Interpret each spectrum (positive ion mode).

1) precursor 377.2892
+++ [33-100%]: m/z 55.055 [C4H7+], 83.086 [C6H11+], 89.060 [C4H9O2+], 359.288
++ [8-33%]: m/z 57.070 [C4H9+], 67.055 [C5H7+], 69.070 [C5H9+], 81.070 [C6H9+], 95.086 [C7H11+], 97.101 [C7H13+], 107.085, 109.102 [C8H13+], 111.111, 119.086 [C9H11+], 133.086 [C6H13O3+], 145.102 [C11H13+], 151.142, 159.116, 203.174, 211.149, 247.170, 360.291
Call: Best ion formula, uncertain: C20H41O6+.
Candidates for C20H40O6 [M+H]+, with the chance of each: CCCCC=CCCCCOCCOCCOCCOCCOCCO, p=14% | not listed, p=86%

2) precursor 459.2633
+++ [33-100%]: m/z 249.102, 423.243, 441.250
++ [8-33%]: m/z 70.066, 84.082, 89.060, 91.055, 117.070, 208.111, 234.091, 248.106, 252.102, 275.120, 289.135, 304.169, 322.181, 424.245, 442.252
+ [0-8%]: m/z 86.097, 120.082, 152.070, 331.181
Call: Small ions: 120.082 C8H10N+, 117.070 C9H9+, 91.055 C7H7+, 89.060 C4H9O2+, 86.097 C5H12N+, 84.082 C5H10N+, 70.066 C4H8N+. Often a marker: 91.055 (benzyl or tropylium), 89.060 (polyethylene glycol unit); isomers are possible. No confident formula. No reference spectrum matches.

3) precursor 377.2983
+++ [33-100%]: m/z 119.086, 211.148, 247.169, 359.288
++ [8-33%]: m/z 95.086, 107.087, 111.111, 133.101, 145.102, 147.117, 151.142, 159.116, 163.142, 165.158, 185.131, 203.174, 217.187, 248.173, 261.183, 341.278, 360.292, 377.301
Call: Losses from the precursor: 2 H2O to 341.278. Small ions: 147.117 C11H15+, 145.102 C11H13+, 119.086 C9H11+, 107.087 C8H11+, 95.086 C7H11+. No confident formula. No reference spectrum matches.

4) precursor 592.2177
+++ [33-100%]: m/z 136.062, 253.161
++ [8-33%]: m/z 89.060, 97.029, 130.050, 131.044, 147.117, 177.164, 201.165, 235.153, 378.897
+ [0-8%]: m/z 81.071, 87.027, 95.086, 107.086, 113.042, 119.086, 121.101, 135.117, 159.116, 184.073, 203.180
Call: Small ions: 136.062 C5H6N5+, 135.117 C10H15+, 130.050 C5H8NO3+, 119.086 C9H11+, 107.086 C8H11+, 97.029 C5H5O2+, 95.086 C7H11+, 89.060 C4H9O2+, 81.071 C6H9+. Often a marker: 136.062 (protonated adenine); isomers are possible. No confident formula. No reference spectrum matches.

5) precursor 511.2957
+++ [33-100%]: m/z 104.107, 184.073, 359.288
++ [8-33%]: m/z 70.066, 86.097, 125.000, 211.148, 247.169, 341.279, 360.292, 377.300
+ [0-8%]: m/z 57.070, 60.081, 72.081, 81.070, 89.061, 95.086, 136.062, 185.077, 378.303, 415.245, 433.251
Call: Small ions: 136.062 C5H6N5+, 104.107 C5H14NO+, 95.086 C7H11+, 89.061 C4H9O2+, 86.097 C5H12N+, 81.070 C6H9+, 72.081 C4H10N+, 70.066 C4H8N+, 60.081 C3H10N+, 57.070 C4H9+. Often a marker: 104.107 (choline); isomers are possible. No confident formula. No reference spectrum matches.

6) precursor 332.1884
+++ [33-100%]: m/z 55.055 [C4H7+], 67.055 [C5H7+], 69.070 [C5H9+], 81.070 [C6H9+], 83.086 [C6H11+], 89.060, 93.070 [C7H9+], 95.086 [C7H11+], 98.984, 332.185
++ [8-33%]: m/z 76.022 [C2H6NS+], 79.055 [C6H7+], 87.026 [C4H7S+], 97.011 [C5H5S+], 97.101 [C7H13+], 107.086 [C8H11+], 109.102 [C8H13+], 121.101 [C9H13+], 168.175 [C11H22N+], 228.196 [C13H26NO2+], 240.143 [C13H22NOS+ loss of C3H8O3], 286.181
Call: C16H30NO4S+; most likely C16H29NO4S as [M+H]+. No structure assigned.

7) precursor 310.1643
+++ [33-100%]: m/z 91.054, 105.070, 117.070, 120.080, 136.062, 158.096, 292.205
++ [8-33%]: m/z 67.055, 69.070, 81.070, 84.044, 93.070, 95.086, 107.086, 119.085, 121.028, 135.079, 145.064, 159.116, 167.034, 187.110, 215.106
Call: Losses from the precursor: C8H13NO5 to 107.086. Small ions: 136.062 C5H6N5+, 117.070 C9H9+, 107.086 C8H11+, 105.070 C8H9+, 95.086 C7H11+, 93.070 C7H9+, 91.054 C7H7+, 84.044 C4H6NO+, 81.070 C6H9+, 69.070 C5H9+, 67.055 C5H7+. Often a marker: 136.062 (protonated adenine), 91.054 (benzyl or tropylium), 84.044 (glutamate or glutamine fragment); isomers are possible. No confident formula. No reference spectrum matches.

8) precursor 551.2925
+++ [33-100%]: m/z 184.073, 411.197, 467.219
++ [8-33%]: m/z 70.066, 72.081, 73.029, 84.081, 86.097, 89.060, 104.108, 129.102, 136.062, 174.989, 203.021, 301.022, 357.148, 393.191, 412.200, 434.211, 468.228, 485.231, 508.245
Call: Small ions: 136.062 C5H6N5+, 104.108 C5H14NO+, 89.060 C4H9O2+, 86.097 C5H12N+, 84.081 C5H10N+, 73.029 C3H5O2+, 72.081 C4H10N+, 70.066 C4H8N+. Often a marker: 136.062 (protonated adenine), 84.081 (lysine or pipecolate immonium), 70.066 (proline immonium); isomers are possible. No confident formula. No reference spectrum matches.

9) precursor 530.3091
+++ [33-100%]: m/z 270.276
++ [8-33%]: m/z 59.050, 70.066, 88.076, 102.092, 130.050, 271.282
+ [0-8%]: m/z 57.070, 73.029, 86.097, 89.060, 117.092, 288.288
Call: Small ions: 130.050 C5H8NO3+, 102.092 C5H12NO+, 88.076 C4H10NO+, 70.066 C4H8N+, 59.050 C3H7O+. No confident formula. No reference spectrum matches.

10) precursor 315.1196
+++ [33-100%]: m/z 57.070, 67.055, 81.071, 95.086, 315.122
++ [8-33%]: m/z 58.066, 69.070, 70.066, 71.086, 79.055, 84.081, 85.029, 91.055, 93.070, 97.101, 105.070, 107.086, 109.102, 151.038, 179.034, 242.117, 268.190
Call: Small ions: 109.102 C8H13+, 107.086 C8H11+, 105.070 C8H9+, 97.101 C7H13+, 95.086 C7H11+, 93.070 C7H9+, 91.055 C7H7+, 85.029 C4H5O2+, 84.081 C5H10N+, 81.071 C6H9+, 79.055 C6H7+, 71.086 C5H11+, 70.066 C4H8N+, 69.070 C5H9+, 67.055 C5H7+, 58.066 C3H8N+, 57.070 C4H9+. Often a marker: 91.055 (benzyl or tropylium), 84.081 (lysine or pipecolate immonium), 70.066 (proline immonium); isomers are possible. Formula candidates: C14H23N2O2S2+ (score 0.12, explains 86%). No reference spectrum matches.

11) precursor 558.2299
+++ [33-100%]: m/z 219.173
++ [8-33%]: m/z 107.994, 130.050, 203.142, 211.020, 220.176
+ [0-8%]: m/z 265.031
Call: Ion formula C25H40N3O7S2+; adduct and structure open.

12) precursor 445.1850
+++ [33-100%]: m/z 119.086 [C9H11+]
++ [8-33%]: m/z 133.065 [C9H9O+], 149.059
+ [0-8%]: m/z 69.034 [C4H5O+], 73.048, 81.034, 84.082, 85.029 [C4H5O2+], 91.059, 107.086, 120.089, 131.050 [C9H7O+], 167.055
Call: C24H29O8+; most likely C24H28O8 as [M+H]+. No structure assigned.

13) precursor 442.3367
+++ [33-100%]: m/z 59.050 [C3H7O+]
++ [8-33%]: m/z 117.091 [C6H13O2+], 133.065 [C9H9O+]
+ [0-8%]: m/z 57.034 [C3H5O+], 84.081, 86.097, 89.060 [C4H9O2+ (*COC(C)CO)], 101.060, 301.044, 418.994
Call: [M+NH4]+ of C21H44O8, probably PPG (7), CC(O)COC(C)COC(C)COC(C)COC(C)COC(C)COC(C)CO. Class: Organooxygen compounds.
Candidates for C21H44O8 [M+NH4]+, with the chance of each: PPG (7), CC(O)COC(C)COC(C)COC(C)COC(C)COC(C)COC(C)CO, p=72% | not listed, p=28%

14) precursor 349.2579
+++ [33-100%]: m/z 81.070 [C6H9+], 83.086 [C6H11+], 89.060 [C4H9O2+], 95.086 [C7H11+], 137.133 [C10H17+], 256.264
++ [8-33%]: m/z 55.055 [C4H7+], 67.055 [C5H7+], 69.070 [C5H9+], 71.050 [C4H7O+], 73.066 [C4H9O+], 88.076, 97.102 [C7H13+], 133.086 [C6H13O3+], 136.062, 155.143 [C10H19O+], 195.124 [C8H19O5+], 257.265
+ [0-8%]: m/z 57.070 [C4H9+], 70.066, 102.092, 137.064
Call: C18H37O6+; most likely C18H36O6 as [M+H]+. No structure assigned.

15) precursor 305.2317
+++ [33-100%]: m/z 81.070 [C6H9+], 89.060 [C4H9O2+], 95.086 [C7H11+], 212.236
++ [8-33%]: m/z 55.055 [C4H7+], 57.070 [C4H9+], 69.070 [C5H9+], 71.050 [C4H7O+], 83.086 [C6H11+], 90.055, 97.102 [C7H13+], 119.086 [C9H11+], 133.086 [C6H13O3+], 137.133 [C10H17+], 147.080 [C10H11O+], 151.096, 213.242
+ [0-8%]: m/z 58.066, 67.055 [C5H7+], 73.065 [C4H9O+], 155.144 [C10H19O+], 236.127
Call: Ion formula C16H33O5+; adduct and structure open. This ion alone may not settle the call.

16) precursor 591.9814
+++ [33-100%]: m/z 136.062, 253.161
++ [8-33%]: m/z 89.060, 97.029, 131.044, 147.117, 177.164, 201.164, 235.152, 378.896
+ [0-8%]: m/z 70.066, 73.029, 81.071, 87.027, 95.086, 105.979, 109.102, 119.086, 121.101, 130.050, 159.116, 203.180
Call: Small ions: 147.117 C11H15+, 136.062 C5H6N5+, 130.050 C5H8NO3+, 119.086 C9H11+, 109.102 C8H13+, 97.029 C5H5O2+, 95.086 C7H11+, 89.060 C4H9O2+, 81.071 C6H9+, 73.029 C3H5O2+, 70.066 C4H8N+. Often a marker: 136.062 (protonated adenine); isomers are possible. No confident formula. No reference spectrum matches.

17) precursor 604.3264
+++ [33-100%]: m/z 76.022 [C2H6NS+], 143.089 [C8H15S+], 162.021, 179.047, 279.231 [C16H29N3O+•]
++ [8-33%]: m/z 69.070 [C5H9+], 70.066 [C4H8N+], 73.029 [C3H5O2+], 81.070 [C6H9+], 83.086 [C6H11+], 84.045 [C4H6NO+], 84.081 [C5H10N+], 86.097 [C5H12N+], 87.026 [C4H7S+], 89.060 [C4H9O2+], 95.086 [C7H11+], 116.016 [C4H6NOS+], 125.097 [C8H13O+], 144.012 [C5H6NO2S+], 153.128 [C10H17O+], 233.056 [C11H9N2O4+], 457.277 [C23H41N2O5S+]
Call: C28H50N3O9S+; most likely C28H49N3O9S as [M+H]+. No structure assigned. Class: Carboxylic acids and derivatives.

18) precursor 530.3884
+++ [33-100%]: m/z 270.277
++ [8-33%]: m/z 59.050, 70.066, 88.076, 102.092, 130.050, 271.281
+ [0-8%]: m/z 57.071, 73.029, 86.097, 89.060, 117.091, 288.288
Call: Small ions: 130.050 C5H8NO3+, 102.092 C5H12NO+, 88.076 C4H10NO+, 70.066 C4H8N+, 59.050 C3H7O+. No confident formula. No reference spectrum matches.

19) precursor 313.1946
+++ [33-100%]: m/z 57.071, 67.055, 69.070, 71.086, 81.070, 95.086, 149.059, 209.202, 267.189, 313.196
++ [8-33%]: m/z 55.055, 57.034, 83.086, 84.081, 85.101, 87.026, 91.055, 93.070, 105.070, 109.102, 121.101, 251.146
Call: Small ions: 109.102 C8H13+, 105.070 C8H9+, 95.086 C7H11+, 93.070 C7H9+, 91.055 C7H7+, 85.101 C6H13+, 84.081 C5H10N+, 83.086 C6H11+, 81.070 C6H9+, 71.086 C5H11+, 69.070 C5H9+, 67.055 C5H7+, 57.071 C4H9+, 57.034 C3H5O+, 55.055 C4H7+. Often a marker: 91.055 (benzyl or tropylium), 84.081 (lysine or pipecolate immonium); isomers are possible. No confident formula. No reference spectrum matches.

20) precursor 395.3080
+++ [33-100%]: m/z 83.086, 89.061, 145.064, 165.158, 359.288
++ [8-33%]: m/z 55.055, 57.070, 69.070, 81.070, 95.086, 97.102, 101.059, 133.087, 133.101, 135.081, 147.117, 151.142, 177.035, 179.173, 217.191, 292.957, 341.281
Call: Losses from the precursor: 2 H2O to 359.288. Small ions: 147.117 C11H15+, 135.081 C9H11O+, 133.087 C6H13O3+, 97.102 C7H13+, 95.086 C7H11+, 89.061 C4H9O2+, 83.086 C6H11+, 81.070 C6H9+, 69.070 C5H9+, 57.070 C4H9+, 55.055 C4H7+. Often a marker: 133.087 (polyethylene glycol unit), 89.061 (polyethylene glycol unit); isomers are possible. No confident formula. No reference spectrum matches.

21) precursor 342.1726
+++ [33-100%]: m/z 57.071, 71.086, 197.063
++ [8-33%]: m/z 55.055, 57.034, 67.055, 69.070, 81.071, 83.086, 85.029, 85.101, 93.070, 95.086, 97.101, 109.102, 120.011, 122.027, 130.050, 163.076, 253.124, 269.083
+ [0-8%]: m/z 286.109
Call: Small ions: 130.050 C5H8NO3+, 109.102 C8H13+, 95.086 C7H11+, 93.070 C7H9+, 85.101 C6H13+, 85.029 C4H5O2+, 83.086 C6H11+, 81.071 C6H9+, 71.086 C5H11+, 69.070 C5H9+, 67.055 C5H7+, 57.071 C4H9+, 57.034 C3H5O+, 55.055 C4H7+. Formula candidates: C17H28NO4S+ (score 0.47, explains 85%). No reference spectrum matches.

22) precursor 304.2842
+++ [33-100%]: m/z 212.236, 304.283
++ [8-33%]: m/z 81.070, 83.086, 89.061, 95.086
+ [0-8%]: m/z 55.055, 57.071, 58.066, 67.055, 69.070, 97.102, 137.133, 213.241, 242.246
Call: Ion formula C17H38NO3+; adduct and structure open. This scan alone may not settle the call.

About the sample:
Species named by the depositors: Rattus norvegicus
MS platform: Thermo Q Exactive HF-X Orbitrap
Method: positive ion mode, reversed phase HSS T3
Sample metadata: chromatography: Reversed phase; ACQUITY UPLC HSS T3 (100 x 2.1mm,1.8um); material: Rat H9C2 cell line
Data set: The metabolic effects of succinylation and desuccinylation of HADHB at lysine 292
